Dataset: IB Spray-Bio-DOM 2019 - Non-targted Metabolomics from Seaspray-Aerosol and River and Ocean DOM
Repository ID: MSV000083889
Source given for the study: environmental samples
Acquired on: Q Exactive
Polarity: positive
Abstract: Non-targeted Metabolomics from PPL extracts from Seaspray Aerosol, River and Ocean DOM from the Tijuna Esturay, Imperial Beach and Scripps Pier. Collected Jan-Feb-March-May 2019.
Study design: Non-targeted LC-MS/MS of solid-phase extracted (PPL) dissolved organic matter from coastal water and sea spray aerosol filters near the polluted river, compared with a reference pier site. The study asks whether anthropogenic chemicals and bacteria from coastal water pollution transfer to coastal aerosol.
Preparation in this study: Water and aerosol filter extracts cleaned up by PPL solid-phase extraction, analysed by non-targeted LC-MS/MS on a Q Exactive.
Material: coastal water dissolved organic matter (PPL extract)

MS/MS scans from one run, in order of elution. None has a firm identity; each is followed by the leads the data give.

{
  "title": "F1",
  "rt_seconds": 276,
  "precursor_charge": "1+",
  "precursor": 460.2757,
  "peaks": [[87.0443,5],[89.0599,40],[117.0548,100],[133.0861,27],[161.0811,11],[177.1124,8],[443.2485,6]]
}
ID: Likely COC(=O)COCCOCCOCCOCCOCCOCCOCCOCCO (C19H38O11, [M+NH4]+). Class: Carboxylic acids and derivatives.
Candidates for C19H38O11 [M+NH4]+, with the chance of each: 74% COC(=O)COCCOCCOCCOCCOCCOCCOCCOCCO; 5% O=C(O)CCOCCOCCOCCOCCOCCOCCOCCOCCO; 21% none of these

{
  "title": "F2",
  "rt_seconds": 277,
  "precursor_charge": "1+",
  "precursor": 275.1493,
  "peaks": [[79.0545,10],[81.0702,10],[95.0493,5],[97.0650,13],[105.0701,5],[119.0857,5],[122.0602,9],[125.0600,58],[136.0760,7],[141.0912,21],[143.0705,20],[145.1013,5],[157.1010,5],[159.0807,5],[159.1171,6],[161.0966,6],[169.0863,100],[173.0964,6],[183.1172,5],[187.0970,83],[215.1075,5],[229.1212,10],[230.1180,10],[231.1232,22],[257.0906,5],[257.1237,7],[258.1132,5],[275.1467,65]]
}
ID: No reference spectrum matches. Candidate ion formulas, none certain: C13H23O6+ 0.77. Top candidate: [M+H]+ of C13H22O6. Low-mass fragments fit 169.0863 C9H13O3+, 143.0705 C7H11O3+, 141.0912 C8H13O2+, 125.0600 C7H9O2+, 97.0650 C6H9O+, 81.0702 C6H9+, 79.0545 C6H7+.

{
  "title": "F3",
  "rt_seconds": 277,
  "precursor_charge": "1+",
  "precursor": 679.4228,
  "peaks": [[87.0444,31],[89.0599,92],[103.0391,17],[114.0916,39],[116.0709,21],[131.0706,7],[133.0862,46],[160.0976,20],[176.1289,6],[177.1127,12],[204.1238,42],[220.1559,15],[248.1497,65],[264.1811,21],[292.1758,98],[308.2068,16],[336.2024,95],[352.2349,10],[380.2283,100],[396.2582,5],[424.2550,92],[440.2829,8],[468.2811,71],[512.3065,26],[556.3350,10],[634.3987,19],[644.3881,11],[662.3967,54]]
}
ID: Ion formula probably C29H63N2O15+. This ion alone may not settle the call.

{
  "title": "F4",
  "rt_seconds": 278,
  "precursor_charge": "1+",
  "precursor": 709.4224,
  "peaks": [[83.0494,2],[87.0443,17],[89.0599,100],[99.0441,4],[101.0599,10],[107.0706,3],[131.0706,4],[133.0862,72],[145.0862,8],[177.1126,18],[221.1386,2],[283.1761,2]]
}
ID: Ion formula probably C31H65O17+. This ion alone may not settle the call.

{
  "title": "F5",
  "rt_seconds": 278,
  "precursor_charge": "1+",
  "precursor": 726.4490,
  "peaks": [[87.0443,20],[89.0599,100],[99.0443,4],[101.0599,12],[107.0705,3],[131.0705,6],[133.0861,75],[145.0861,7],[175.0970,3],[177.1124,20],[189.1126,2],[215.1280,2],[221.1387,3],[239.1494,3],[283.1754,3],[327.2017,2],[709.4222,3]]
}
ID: Ion C31H68NO17+, likely [M+NH4]+ of C31H64O17; structure open. Class: Glycerolipids.
Candidates for C31H64O17 [M+NH4]+, with the chance of each: 7% OCCOCCOCCOCCOCCOCCOCCOCC(O)COCCOCCOCCOCCOCCOCCOCCO (in silico); 3% OCCOCCOCCOCCOCCOCCOCCOCCOCC(O)COCCOCCOCCOCCOCCOCCO (in silico); 90% none of these

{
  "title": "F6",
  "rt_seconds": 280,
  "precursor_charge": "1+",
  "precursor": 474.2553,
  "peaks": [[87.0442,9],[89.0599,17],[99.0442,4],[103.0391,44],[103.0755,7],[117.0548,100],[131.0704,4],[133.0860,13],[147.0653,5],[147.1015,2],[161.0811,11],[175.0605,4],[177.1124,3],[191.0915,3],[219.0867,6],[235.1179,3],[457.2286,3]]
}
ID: Likely COC(=O)COCCOCCOCCOCCOCCOCCOCCOCC(=O)O (C19H36O12, [M+NH4]+). Class: Carboxylic acids and derivatives.
Candidates for C19H36O12 [M+NH4]+, with the chance of each: 72% COC(=O)COCCOCCOCCOCCOCCOCCOCCOCC(=O)O; 28% none of these

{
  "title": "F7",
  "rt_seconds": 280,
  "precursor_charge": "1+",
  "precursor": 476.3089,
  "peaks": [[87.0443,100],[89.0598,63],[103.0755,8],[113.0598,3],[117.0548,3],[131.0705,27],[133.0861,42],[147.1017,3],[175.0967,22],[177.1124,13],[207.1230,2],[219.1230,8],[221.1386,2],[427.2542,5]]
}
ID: Likely decaethylene glycol, OCCOCCOCCOCCOCCOCCOCCOCCOCCOCCO (C20H42O11, [M+NH4]+). Class: Organooxygen compounds.
Candidates for C20H42O11 [M+NH4]+, with the chance of each: 71% decaethylene glycol, OCCOCCOCCOCCOCCOCCOCCOCCOCCOCCO; 3% COC(COCCOCCOCCOCCOCCOCCOCCOCCO)OC; 26% none of these

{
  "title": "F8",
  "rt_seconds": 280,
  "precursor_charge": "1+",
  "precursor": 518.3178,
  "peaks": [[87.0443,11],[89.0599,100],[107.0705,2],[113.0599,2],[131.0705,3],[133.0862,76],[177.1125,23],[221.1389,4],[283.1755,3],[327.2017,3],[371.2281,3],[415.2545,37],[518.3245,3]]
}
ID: Ion C22H48NO12+, likely [M+NH4]+ of C22H44O12; structure open.
Candidates, with the chance of each: 23% COC(=O)CCOCCOCCOCCOCCOCCOCCOCCOCCOCCO as [M+NH4]+; 22% NOCCOCCOCCOCCOCCOCCOCCOCCOCCOCCOCCO as [M+H]+; 55% none of these

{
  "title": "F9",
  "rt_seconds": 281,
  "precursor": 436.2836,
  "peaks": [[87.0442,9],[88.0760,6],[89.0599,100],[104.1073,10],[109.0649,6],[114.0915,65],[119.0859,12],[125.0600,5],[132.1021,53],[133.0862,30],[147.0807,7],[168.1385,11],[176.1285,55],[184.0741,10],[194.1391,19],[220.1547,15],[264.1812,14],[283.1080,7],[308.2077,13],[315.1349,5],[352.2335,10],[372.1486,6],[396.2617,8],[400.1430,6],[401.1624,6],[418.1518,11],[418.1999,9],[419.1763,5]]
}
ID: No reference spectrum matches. Candidate ion formulas, none certain: C21H43NO6P+ 0.33. Low-mass fragments fit 168.1385 C10H18NO+, 132.1021 C6H14NO2+, 119.0859 C9H11+, 114.0915 C6H12NO+, 104.1073 C5H14NO+, 89.0599 C4H9O2+, 88.0760 C4H10NO+, 87.0442 C4H7O2+.

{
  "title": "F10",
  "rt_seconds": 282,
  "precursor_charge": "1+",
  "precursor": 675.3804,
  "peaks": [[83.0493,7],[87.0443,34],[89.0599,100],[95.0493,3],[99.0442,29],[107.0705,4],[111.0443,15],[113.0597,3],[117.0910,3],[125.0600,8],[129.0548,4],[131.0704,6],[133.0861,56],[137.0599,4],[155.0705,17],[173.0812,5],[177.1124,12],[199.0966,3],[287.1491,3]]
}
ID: Ion formula probably C30H59O16+.

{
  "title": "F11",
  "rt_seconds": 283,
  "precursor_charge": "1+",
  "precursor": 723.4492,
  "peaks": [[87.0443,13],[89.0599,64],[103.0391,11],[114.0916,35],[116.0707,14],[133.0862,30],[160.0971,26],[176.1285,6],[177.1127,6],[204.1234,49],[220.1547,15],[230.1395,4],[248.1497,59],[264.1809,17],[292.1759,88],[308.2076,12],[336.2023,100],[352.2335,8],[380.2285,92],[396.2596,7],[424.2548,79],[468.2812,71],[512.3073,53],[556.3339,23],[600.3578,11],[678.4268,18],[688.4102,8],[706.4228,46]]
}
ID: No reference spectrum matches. No confident formula. Mass differences fit NH3 to 706.4228, CH3NO to 678.4268. Low-mass fragments fit 160.0971 C7H14NO3+, 116.0707 C5H10NO2+, 114.0916 C6H12NO+, 103.0391 C4H7O3+, 89.0599 C4H9O2+, 87.0443 C4H7O2+.

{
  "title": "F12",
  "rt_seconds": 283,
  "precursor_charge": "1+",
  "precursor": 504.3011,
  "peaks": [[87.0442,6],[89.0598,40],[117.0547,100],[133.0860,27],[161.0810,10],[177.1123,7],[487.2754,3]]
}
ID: Likely COC(=O)COCCOCCOCCOCCOCCOCCOCCOCCOCCO (C21H42O12, [M+NH4]+). Class: Carboxylic acids and derivatives.
Candidates for C21H42O12 [M+NH4]+, with the chance of each: 79% COC(=O)COCCOCCOCCOCCOCCOCCOCCOCCOCCO; 21% none of these

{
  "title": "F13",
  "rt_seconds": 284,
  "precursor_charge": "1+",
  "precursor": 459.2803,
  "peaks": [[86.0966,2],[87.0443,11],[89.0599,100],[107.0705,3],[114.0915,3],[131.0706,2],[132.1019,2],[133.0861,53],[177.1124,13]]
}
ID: Likely decaethylene glycol, OCCOCCOCCOCCOCCOCCOCCOCCOCCOCCO (C20H42O11, [M+H]+). Class: Organooxygen compounds.
Candidates for C20H42O11 [M+H]+, with the chance of each: 79% decaethylene glycol, OCCOCCOCCOCCOCCOCCOCCOCCOCCOCCO; 21% none of these

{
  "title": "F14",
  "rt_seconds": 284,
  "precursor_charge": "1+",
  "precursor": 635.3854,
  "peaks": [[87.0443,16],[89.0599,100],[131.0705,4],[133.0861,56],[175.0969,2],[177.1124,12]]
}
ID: Likely HO-PEG14-OH, OCCOCCOCCOCCOCCOCCOCCOCCOCCOCCOCCOCCOCCOCCO (C28H58O15, [M+H]+). Class: Organooxygen compounds.
Candidates for C28H58O15 [M+H]+, with the chance of each: 83% HO-PEG14-OH, OCCOCCOCCOCCOCCOCCOCCOCCOCCOCCOCCOCCOCCOCCO; 17% none of these

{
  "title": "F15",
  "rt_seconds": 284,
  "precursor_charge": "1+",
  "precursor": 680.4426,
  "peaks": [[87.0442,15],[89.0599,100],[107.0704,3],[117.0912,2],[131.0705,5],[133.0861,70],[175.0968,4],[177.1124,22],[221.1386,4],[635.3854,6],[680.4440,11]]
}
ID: Ion C30H66NO15+, likely [M+NH4]+ of C30H62O15; structure open. Class: Organooxygen compounds.
Candidates for C30H62O15 [M+NH4]+, with the chance of each: 43% CCOCCOCCOCCOCCOCCOCCOCCOCCOCCOCCOCCOCCOCCOCCO; 17% OCCOCCOCCOCCOCCOCCOCCCCOCCOCCOCCOCCOCCOCCOCCO; 40% none of these

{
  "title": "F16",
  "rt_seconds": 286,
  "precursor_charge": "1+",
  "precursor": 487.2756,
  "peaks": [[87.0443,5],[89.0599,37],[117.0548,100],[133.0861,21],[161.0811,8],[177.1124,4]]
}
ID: [M+H]+ of C21H42O12; best candidate, uncertain: COC(=O)COCCOCCOCCOCCOCCOCCOCCOCCOCCO. Class: Carboxylic acids and derivatives.
Candidates for C21H42O12 [M+H]+, with the chance of each: 63% COC(=O)COCCOCCOCCOCCOCCOCCOCCOCCOCCO; 7% O=C(O)CCOCCOCCOCCOCCOCCOCCOCCOCCOCCO; 30% none of these

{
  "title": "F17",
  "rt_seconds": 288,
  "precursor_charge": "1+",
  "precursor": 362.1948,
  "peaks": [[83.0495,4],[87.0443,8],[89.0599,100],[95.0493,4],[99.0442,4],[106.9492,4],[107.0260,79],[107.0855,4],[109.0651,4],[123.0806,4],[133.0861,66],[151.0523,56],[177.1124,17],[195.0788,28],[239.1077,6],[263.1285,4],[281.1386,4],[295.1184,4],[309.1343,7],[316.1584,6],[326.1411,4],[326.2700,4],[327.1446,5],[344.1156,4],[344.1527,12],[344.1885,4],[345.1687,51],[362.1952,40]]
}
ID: [M+NH4]+ of C14H29ClO7; best candidate, uncertain: OCCOCCOCCOCCOCCOCCOCCCl. Class: Organooxygen compounds.
Candidates for C14H29ClO7 [M+NH4]+, with the chance of each: 60% OCCOCCOCCOCCOCCOCCOCCCl; 40% none of these

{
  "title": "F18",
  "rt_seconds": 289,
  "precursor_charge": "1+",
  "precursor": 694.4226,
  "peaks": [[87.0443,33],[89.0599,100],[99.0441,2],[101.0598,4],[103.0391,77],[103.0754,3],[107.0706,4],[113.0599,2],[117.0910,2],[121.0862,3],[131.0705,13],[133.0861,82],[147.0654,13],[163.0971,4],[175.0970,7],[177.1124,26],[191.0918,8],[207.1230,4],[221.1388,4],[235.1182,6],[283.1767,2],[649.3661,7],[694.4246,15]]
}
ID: Ion C30H64NO16+, likely [M+NH4]+ of C30H60O16; structure open.

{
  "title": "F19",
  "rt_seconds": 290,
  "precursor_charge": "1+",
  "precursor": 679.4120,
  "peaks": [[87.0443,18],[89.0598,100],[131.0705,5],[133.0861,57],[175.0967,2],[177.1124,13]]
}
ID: Likely HO-PEG15-OH, OCCOCCOCCOCCOCCOCCOCCOCCOCCOCCOCCOCCOCCOCCOCCO (C30H62O16, [M+H]+). Class: Organooxygen compounds.
Candidates for C30H62O16 [M+H]+, with the chance of each: 86% HO-PEG15-OH, OCCOCCOCCOCCOCCOCCOCCOCCOCCOCCOCCOCCOCCOCCOCCO; 14% none of these
